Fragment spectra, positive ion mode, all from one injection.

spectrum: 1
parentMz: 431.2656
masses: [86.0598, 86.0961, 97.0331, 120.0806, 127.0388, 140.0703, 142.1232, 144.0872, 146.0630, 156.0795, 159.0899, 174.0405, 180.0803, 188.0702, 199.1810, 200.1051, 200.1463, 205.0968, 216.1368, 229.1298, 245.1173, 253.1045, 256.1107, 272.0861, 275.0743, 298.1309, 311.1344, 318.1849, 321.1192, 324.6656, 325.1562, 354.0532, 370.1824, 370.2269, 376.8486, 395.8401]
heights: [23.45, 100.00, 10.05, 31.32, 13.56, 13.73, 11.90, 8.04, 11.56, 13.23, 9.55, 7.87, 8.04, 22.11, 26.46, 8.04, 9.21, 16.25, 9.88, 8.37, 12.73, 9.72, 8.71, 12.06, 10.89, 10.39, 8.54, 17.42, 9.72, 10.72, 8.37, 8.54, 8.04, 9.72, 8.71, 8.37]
ann: ["C4H8NO+", "C5H12N+", null, "C8H10N+", "C6H7O3+", "C7H10NO2+", "C8H16NO+", null, null, null, null, null, "C13H10N+", "C11H10NO2+", "C11H23N2O+", null, null, "C11H13N2O2+", null, "C9H17N4O3+", "C15H17O3+ (C8H18N4O lost)", null, null, null, null, "C17H18N2O3+•", null, "C22H24NO+ (CH11N3O3 lost)", null, null, null, null, null, null, null, null]
Assignment: Composition C23H35N4O4+; not identified further. This scan alone may not settle the call. Elutes at 2.9 min.

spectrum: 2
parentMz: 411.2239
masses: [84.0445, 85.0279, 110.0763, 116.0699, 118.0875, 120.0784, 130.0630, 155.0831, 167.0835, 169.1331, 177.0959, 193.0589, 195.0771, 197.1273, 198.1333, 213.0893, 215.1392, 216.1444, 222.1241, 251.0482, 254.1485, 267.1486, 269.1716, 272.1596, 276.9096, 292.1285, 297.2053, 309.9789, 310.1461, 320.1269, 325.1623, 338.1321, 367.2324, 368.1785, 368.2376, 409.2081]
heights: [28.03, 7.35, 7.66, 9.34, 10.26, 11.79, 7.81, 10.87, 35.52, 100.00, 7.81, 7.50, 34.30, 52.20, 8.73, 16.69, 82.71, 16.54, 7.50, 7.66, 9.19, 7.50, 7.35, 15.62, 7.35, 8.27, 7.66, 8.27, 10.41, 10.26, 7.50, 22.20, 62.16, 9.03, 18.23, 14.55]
ann: ["C4H6NO+", "C4H5O2+", null, "C5H10NO2+", null, null, null, null, null, "C9H17N2O+", null, null, "C9H11N2O3+", "C10H17N2O2+", null, "C12H11N3O+•", "C10H19N2O3+ (C9H12N2O3 lost)", null, "C11H16N3O2+ (C8H15NO4 lost)", null, "C12H20N3O3+ (C7H11NO3 lost)", "C17H19N2O+ (C2H12N2O5 lost)", "C10H25N2O6+ (C9H6N2 lost)", "C12H22N3O4+ (C7H9NO2 lost)", null, "C14H18N3O4+ (C5H13NO2 lost)", "C17H29O4+ (C2H2N4O2 lost)", null, null, "C17H20O6+•", null, null, "C18H31N4O4+ (CO2 lost)", null, null, null]
Assignment: Ion formula probably C19H31N4O6+. This scan alone may not settle the call. Elutes at 2.9 min.

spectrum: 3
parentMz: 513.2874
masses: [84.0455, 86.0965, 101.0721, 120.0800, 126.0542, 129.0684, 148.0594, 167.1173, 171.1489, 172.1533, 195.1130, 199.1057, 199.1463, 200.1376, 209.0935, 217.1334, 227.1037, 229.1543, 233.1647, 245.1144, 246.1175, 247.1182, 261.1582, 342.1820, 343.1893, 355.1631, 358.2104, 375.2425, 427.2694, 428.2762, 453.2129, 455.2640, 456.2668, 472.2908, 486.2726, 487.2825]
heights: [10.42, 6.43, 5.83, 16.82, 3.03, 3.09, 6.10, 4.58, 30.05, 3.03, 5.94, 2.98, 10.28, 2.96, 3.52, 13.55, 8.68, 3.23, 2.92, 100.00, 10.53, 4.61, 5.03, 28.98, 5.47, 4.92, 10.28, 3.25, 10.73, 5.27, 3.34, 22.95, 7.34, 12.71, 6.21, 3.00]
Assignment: Fragments with one fitting formula: 120.0800 C8H10N+, 86.0965 C5H12N+. Commonly read as 120.0800 (phenylalanine immonium), though other structures fit. No formula scored well. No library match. Elutes at 2.9 min.

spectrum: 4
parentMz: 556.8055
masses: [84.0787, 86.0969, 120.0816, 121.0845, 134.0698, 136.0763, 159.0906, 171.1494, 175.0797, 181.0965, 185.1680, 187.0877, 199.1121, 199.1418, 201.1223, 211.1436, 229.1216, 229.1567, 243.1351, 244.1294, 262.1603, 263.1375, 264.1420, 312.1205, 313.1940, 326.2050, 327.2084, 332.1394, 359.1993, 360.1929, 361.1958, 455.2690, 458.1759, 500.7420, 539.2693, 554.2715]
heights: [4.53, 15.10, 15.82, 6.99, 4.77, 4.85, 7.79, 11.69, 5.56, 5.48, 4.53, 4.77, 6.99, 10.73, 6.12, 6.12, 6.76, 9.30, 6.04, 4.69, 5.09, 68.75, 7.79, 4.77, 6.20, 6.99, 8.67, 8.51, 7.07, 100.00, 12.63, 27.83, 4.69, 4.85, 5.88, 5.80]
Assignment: Fragments with one fitting formula: 171.1494 C9H19N2O+, 120.0816 C8H10N+, 86.0969 C5H12N+. Commonly read as 120.0816 (phenylalanine immonium), 86.0969 (leucine or isoleucine immonium), though other structures fit. No formula scored well. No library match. Elutes at 2.9 min.

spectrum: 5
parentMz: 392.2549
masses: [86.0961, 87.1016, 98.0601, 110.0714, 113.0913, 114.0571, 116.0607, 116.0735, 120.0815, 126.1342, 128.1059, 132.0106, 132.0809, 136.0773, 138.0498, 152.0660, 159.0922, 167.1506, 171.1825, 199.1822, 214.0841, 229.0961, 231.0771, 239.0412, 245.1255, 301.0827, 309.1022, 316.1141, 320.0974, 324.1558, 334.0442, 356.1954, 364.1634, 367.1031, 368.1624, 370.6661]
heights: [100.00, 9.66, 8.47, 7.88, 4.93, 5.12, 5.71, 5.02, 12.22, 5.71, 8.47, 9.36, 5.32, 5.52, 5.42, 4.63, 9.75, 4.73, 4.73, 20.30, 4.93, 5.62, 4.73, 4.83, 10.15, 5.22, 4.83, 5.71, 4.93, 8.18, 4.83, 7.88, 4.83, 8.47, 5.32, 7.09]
ann: ["C5H12N+", null, "C5H8NO+", "C5H8N3+", null, null, null, null, "C8H10N+", null, null, null, "C9H10N+", null, null, "C3H10N3O4+", "C10H11N2+", null, null, null, null, null, null, null, null, null, null, null, null, null, null, null, null, null, null, null]
Assignment: C21H34N3O4+; most likely C21H33N3O4 as [M+H]+. No structure assigned. Elutes at 2.8 min.
Possible structures for C21H33N3O4 [M+H]+ (probability): Leu-Leu-Phe, CC(C)CC(N)C(=O)NC(CC(C)C)C(=O)NC(Cc1ccccc1)C(=O)O 0.30 | Leu-Ile-Phe, CCC(C)C(NC(=O)C(N)CC(C)C)C(=O)NC(Cc1ccccc1)C(=O)O 0.11 | Ile-Leu-Phe, CCC(C)C(N)C(=O)NC(CC(C)C)C(=O)NC(Cc1ccccc1)C(=O)O 0.10 | Ile-Ile-Phe, CCC(C)C(N)C(=O)NC(C(=O)NC(Cc1ccccc1)C(=O)O)C(C)CC 0.07 | Leu-Phe-Leu, CC(C)CC(N)C(=O)NC(Cc1ccccc1)C(=O)NC(CC(C)C)C(=O)O 0.05 | not listed 0.37

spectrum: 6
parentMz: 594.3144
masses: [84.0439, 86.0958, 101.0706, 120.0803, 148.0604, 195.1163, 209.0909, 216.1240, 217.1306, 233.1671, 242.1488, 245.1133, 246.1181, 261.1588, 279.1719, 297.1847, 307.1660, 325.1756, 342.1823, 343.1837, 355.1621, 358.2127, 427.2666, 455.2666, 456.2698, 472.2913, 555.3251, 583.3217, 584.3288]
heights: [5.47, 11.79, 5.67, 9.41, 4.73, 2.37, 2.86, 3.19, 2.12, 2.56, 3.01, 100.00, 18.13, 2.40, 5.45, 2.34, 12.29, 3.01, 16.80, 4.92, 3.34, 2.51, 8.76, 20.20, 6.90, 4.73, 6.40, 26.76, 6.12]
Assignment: Fragments with one fitting formula: 120.0803 C8H10N+, 101.0706 C4H9N2O+, 86.0958 C5H12N+, 84.0439 C4H6NO+. No formula scored well. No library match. Elutes at 2.8 min.

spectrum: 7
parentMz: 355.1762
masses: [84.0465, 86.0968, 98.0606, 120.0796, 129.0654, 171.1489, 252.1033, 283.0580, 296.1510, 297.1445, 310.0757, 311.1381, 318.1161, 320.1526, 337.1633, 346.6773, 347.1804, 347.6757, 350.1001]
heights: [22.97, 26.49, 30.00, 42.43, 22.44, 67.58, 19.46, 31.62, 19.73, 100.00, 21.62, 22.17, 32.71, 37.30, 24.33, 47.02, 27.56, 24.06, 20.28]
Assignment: Ion formula probably C19H23N4O3+. This scan alone may not settle the call. Elutes at 2.9 min.

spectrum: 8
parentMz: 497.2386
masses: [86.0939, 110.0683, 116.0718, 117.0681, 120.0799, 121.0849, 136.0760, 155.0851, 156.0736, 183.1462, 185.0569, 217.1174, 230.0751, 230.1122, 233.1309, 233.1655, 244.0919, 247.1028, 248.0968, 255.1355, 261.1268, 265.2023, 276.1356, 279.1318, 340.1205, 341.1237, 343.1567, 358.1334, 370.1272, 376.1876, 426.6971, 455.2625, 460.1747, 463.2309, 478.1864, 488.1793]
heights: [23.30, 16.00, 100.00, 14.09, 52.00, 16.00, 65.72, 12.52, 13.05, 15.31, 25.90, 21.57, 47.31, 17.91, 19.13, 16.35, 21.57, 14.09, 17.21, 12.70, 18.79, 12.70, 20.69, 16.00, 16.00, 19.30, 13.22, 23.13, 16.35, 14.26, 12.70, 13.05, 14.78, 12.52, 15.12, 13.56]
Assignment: Fragments with one fitting formula: 155.0851 C12H11+, 136.0760 C8H10NO+, 120.0799 C8H10N+. Commonly read as 136.0760 (tyrosine immonium), 120.0799 (phenylalanine immonium), though other structures fit. No formula scored well. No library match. Elutes at 2.9 min.

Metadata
Sample origin: Prevotella disiens
Mass spectrometer: maXis
Preparation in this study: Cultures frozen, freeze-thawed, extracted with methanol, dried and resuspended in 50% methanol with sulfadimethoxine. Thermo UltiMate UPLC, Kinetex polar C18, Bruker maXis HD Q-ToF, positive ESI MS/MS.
Time: 72 h anaerobic incubation
Material: bacterial culture
Method: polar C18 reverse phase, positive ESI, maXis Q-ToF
Extract: methanol
Strain: Prevotella disiens DNF00882
Medium: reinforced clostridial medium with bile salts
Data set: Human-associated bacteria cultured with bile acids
